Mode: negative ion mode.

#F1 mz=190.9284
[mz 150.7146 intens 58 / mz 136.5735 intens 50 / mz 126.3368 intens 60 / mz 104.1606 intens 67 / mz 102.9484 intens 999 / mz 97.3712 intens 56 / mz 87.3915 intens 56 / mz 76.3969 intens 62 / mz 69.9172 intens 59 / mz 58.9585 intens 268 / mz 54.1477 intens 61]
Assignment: Reads as inorganic or metal-containing ion. A better scan would help confirm this. Observed at 5.0 min. Collision energy 35.

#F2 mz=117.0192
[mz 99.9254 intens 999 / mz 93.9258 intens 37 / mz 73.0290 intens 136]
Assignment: Ion formula probably C4H5O4-. A better scan would help confirm this. Much of the strong signal is not assigned to this ion. The spectrum may be mixed. Observed at 5.2 min. Collision energy 35.

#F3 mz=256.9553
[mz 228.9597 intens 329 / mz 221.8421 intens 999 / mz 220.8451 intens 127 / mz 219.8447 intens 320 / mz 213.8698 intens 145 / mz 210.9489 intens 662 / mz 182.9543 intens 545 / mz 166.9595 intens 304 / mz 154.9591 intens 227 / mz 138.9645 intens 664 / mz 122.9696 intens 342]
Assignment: Reads as inorganic or metal-containing ion. Observed at 5.1 min. Collision energy 35.

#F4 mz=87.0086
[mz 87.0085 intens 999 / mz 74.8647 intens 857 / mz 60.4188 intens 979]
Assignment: The ion is C3H3O3-. Possibly formed in the source. Observed at 5.2 min. Collision energy 35.

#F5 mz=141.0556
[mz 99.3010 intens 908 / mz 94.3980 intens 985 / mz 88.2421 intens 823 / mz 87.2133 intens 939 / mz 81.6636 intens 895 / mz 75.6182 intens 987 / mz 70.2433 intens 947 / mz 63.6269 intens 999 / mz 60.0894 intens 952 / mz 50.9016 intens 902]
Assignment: Ion formula probably C7H9O3-. A better scan would help confirm this. Much of the strong signal is not assigned to this ion. Observed at 5.0 min. Collision energy 35.

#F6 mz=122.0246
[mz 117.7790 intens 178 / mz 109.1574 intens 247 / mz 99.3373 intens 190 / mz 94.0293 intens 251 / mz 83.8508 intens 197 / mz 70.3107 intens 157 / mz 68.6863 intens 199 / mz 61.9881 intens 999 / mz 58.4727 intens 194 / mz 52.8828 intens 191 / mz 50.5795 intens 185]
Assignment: Ion formula probably C6H4NO2-. Much of the strong signal is not assigned to this ion. Observed at 5.0 min. Collision energy 35.

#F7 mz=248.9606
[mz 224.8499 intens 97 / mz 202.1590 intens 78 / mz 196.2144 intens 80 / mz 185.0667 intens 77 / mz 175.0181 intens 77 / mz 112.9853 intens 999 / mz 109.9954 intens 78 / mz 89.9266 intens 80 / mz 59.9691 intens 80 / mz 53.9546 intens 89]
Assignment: Reads as inorganic or metal-containing ion. Observed at 5.0 min. Collision energy 35.

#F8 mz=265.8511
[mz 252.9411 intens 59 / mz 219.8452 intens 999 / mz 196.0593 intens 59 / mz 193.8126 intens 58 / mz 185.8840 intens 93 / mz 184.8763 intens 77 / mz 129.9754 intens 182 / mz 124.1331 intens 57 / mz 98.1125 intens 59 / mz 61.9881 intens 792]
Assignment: Reads as inorganic or metal-containing ion. Observed at 5.1 min. Collision energy 35.

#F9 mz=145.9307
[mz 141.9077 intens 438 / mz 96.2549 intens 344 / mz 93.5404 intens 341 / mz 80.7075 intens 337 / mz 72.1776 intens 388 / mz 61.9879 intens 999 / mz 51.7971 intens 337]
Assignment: Reads as inorganic or metal-containing ion. A better scan would help confirm this. Observed at 5.0 min. Collision energy 35.

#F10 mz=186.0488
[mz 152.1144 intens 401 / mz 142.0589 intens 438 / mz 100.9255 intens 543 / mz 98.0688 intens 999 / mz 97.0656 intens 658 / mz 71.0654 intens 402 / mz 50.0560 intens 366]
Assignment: Ion formula probably C8H9O5-. What was isolated is the M+1 isotope of that ion. Observed at 5.0 min. Collision energy 35.

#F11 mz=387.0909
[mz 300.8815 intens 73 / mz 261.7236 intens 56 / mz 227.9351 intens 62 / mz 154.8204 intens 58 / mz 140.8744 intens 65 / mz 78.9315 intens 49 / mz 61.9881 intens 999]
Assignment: No formula scored well. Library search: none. Observed at 5.2 min. Collision energy 35.

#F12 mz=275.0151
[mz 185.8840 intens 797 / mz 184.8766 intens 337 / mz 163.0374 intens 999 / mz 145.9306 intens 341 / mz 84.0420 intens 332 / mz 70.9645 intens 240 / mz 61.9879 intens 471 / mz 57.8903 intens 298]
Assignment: Reads as inorganic or metal-containing ion. Observed at 5.0 min. Collision energy 35.

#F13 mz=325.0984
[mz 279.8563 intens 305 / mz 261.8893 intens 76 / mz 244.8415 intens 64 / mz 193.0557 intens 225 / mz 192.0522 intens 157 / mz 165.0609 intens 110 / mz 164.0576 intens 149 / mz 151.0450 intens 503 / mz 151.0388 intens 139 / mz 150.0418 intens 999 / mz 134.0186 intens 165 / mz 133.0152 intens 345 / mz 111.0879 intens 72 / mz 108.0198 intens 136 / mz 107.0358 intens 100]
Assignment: Likely formula C12H15N5O6 ([M-H]-, ion C12H14N5O6-). Class: Purine nucleosides. What was isolated is the M+1 isotope of that ion. Observed at 5.2 min. Collision energy 35.

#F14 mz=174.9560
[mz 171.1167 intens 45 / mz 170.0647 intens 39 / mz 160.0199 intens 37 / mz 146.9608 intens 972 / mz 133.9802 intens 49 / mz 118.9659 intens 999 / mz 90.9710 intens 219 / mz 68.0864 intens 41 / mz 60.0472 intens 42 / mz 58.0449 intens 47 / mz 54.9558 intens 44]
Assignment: Likely calcium adduct ion: CaC3H3O6-. Observed at 5.1 min. Collision energy 35.

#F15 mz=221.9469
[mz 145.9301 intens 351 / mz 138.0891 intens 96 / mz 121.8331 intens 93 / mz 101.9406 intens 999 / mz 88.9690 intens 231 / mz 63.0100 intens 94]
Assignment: Reads as inorganic or metal-containing ion. Observed at 5.0 min. Collision energy 35.

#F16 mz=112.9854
[mz 84.9901 intens 29 / mz 68.9954 intens 999 [CF3-]]
Assignment: [M-H]- of C2HF3O2; best candidate, uncertain: Trifluoroacetic acid, O=C(O)C(F)(F)F. Class: Carboxylic acids and derivatives. Observed at 5.0 min. Collision energy 35.
Ranked candidates for C2HF3O2 [M-H]-: Trifluoroacetic acid, O=C(O)C(F)(F)F 51%; none of these 49%

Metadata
Source: Vibrio cholerae
MS platform: Thermo Fusion Orbitrap
Method: rp neg
Strain: N16961 background
Material: bacterial cells
This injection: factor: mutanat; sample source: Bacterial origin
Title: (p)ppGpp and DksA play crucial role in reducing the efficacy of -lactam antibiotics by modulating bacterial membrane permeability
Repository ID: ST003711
